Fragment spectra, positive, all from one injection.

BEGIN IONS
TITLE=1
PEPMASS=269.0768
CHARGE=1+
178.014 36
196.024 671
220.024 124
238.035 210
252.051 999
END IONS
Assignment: Tentative composition C11H13N2O6+. tR 5.4 min.
Peak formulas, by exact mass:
196.024: C8H6NO5+ (loss of C3H7NO)
220.024: C10H6NO5+ (loss of CH7NO)
238.035: C10H8NO6+ (loss of CH5N)
252.051: C11H10NO6+ (loss of NH3)

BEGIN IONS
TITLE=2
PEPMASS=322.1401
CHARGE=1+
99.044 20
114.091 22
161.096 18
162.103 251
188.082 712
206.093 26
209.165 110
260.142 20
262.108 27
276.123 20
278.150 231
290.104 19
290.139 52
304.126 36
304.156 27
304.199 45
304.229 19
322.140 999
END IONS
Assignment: Tentative composition C15H20N3O5+. A better scan would help confirm this. tR 6.1 min.
Peak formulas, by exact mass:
162.103: C9H12N3+ (loss of C6H8O5)
188.082: C10H10N3O+ (loss of C5H10O4)
278.150: C14H20N3O3+ (loss of CO2)
322.140: C15H20N3O5+ precursor

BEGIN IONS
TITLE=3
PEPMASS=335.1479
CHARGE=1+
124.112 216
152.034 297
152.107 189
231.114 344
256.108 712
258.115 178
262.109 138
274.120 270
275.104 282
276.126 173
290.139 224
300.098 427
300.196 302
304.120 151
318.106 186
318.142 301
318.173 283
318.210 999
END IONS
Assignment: By mass alone: 152.107 C9H14NO+, 124.112 C8H14N+. No confident formula. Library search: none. tR 6.1 min.

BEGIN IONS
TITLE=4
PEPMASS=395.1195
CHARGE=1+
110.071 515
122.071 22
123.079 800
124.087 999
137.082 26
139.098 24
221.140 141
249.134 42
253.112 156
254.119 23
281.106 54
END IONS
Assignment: Ranked ion formulas (unconfirmed): C16H19N4O8+, score 0.76. Top candidate: [M+H]+ of C16H18N4O8. If C16H19N4O8+: peaks explained: 249.134 C12H17N4O2+, 124.087 C6H10N3+, 110.071 C5H8N3+. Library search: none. tR 6.7 min.

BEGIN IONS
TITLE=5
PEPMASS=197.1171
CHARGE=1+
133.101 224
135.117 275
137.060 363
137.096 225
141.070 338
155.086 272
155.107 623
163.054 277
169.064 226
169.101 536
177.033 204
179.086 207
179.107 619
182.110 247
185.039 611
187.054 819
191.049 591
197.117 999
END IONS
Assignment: Composition C11H17O3+; not identified further. tR 7.5 min.

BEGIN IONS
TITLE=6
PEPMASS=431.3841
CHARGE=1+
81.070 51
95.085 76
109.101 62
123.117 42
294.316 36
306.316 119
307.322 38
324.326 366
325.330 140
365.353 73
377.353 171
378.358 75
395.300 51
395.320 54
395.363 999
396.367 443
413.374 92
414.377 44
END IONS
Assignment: Ion C24H51N2O4+, likely [M+H]+ of C24H50N2O4; structure open. tR 10.2 min.
Peak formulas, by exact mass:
81.070: C6H9+
95.085: C7H11+
109.101: C8H13+
123.117: C9H15+
306.316: C21H40N+ (loss of C3H11NO4)
324.326: C21H42NO+ (loss of C3H9NO3)
365.353: C23H45N2O+ (loss of CH6O3)
377.353: C24H45N2O+ (loss of 3 H2O)
395.363: C24H47N2O2+ (loss of 2 H2O)
413.374: C24H49N2O3+ (loss of H2O)

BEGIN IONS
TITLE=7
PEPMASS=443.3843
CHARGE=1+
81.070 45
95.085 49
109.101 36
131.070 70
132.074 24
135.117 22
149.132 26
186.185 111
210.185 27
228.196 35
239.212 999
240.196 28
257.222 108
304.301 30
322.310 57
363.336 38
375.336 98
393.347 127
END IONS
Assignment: Ion C25H51N2O4+, likely [M+H]+ of C25H50N2O4; structure open. tR 10.9 min.
Peak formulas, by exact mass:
81.070: C6H9+
95.085: C7H11+
131.070: C6H11O3+
186.185: C11H24NO+
239.212: C14H27N2O+
257.222: C14H29N2O2+ (loss of C11H22O2)
322.310: C21H40NO+ (loss of C4H11NO3)
375.336: C24H43N2O+ (loss of CH8O3)
393.347: C24H45N2O2+ (loss of CH6O2)

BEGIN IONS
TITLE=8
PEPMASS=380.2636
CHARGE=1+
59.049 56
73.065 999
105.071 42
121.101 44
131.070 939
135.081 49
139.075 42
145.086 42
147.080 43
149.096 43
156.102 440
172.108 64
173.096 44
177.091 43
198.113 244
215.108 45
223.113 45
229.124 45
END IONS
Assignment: Tentative composition C18H38NO7+. Another ion of the same compound would help confirm this. tR 11.2 min.
Peak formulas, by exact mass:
59.049: C3H7O+
73.065: C4H9O+
105.071: C8H9+
121.101: C9H13+
131.070: C6H11O3+
135.081: C9H11O+
139.075: C8H11O2+
145.086: C7H13O3+
147.080: C10H11O+
149.096: C10H13O+
156.102: C8H14NO2+
173.096: C12H13O+
177.091: C11H13O2+
198.113: C10H16NO3+ (loss of C8H22O4)

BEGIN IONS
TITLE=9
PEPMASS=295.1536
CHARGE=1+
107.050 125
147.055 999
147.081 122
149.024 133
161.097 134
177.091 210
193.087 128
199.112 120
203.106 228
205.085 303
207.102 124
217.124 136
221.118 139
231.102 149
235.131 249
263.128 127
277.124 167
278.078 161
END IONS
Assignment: Tentative composition C16H23O5+. tR 11.2 min.
Peak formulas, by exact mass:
107.050: C7H7O+ (loss of C9H16O4)
147.081: C10H11O+ (loss of C6H12O4)
149.024: C8H5O3+ (loss of C8H18O2)
161.097: C11H13O+ (loss of C5H10O4)
177.091: C11H13O2+ (loss of C5H10O3)
193.087: C11H13O3+ (loss of C5H10O2)
199.112: C14H15O+ (loss of C2H8O4)
205.085: C12H13O3+ (loss of C4H10O2)
207.102: C12H15O3+ (loss of C4H8O2)
221.118: C13H17O3+ (loss of C3H6O2)
231.102: C14H15O3+ (loss of C2H8O2)
263.128: C15H19O4+ (loss of CH4O)

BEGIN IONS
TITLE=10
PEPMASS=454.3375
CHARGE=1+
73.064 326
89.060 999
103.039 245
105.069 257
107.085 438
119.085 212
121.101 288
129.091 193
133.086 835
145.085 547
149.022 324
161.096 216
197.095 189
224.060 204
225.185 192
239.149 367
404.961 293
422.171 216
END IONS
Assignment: Ion C22H48NO8+, likely [M+NH4]+ of C22H44O8; structure open. Another ion of the same compound would help confirm this. tR 13.7 min.
Peak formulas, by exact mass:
73.064: C4H9O+
89.060: C4H9O2+
103.039: C4H7O3+
105.069: C8H9+
107.085: C8H11+
119.085: C9H11+
121.101: C9H13+
129.091: C7H13O2+
133.086: C6H13O3+
145.085: C7H13O3+
149.022: C8H5O3+
161.096: C11H13O+
197.095: C14H13O+
225.185: C14H25O2+
239.149: C10H23O6+

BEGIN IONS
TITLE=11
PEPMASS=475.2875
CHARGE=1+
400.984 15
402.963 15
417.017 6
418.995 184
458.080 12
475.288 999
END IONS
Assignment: Tentative composition C22H44NaO9+. Another ion of the same compound would help confirm this. tR 14.3 min.

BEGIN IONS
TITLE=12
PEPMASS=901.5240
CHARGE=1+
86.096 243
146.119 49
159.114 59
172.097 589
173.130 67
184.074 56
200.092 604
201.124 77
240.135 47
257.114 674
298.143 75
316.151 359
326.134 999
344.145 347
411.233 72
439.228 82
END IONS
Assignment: By mass alone: 172.097 C8H14NO3+, 86.096 C5H12N+. No confident formula. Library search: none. tR 14.5 min.

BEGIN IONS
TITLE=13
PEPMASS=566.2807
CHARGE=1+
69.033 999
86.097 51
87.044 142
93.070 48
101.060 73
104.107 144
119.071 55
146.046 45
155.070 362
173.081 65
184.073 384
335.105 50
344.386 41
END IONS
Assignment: By mass alone: 173.081 C8H13O4+, 155.070 C8H11O3+, 119.071 C5H11O3+, 104.107 C5H14NO+, 101.060 C5H9O2+, 87.044 C4H7O2+, 86.097 C5H12N+, 69.033 C4H5O+. No confident formula. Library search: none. tR 15.5 min.

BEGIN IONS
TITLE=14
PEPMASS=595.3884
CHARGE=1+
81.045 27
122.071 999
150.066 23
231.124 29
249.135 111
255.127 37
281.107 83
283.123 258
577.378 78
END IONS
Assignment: By mass alone: 122.071 C6H8N3+. Ranked ion formulas (unconfirmed): C31H55N4O5S+, score 0.09. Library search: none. tR 15.8 min.

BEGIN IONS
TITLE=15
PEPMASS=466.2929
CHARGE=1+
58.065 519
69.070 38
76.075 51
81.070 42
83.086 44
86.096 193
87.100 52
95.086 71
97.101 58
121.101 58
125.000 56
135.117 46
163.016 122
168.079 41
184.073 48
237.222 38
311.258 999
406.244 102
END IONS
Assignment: Ion C22H45NO7P+, likely [M+H]+ of C22H44NO7P; structure open. Class: Glycerophospholipids. tR 17.5 min.
Ranked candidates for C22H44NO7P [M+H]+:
CCCCCCC=CCCCCCCCC(=O)OCC(O)COP(=O)(O)OCCNC (in silico), p=15%
something else, p=85%
Peak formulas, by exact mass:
58.065: C3H8N+
76.075: C3H10NO+
81.070: C6H9+
83.086: C6H11+
86.096: C5H12N+
95.086: C7H11+
97.101: C7H13+
121.101: C9H13+
125.000: C2H6O4P+
135.117: C10H15+
163.016: C5H8O4P+
168.079: C5H15NO3P+
184.073: C5H15NO4P+
311.258: C19H35O3+ (loss of C3H10NO4P)

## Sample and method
Source given for the study: environmental samples
MS platform: Q Exactive
Preparation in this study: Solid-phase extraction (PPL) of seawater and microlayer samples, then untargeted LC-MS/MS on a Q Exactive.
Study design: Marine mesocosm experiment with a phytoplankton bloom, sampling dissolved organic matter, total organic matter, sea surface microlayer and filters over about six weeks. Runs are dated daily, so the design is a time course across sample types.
Extract: solid-phase extraction (PPL)
Setting: seaspray mesocosm
Material: total organic matter
Study: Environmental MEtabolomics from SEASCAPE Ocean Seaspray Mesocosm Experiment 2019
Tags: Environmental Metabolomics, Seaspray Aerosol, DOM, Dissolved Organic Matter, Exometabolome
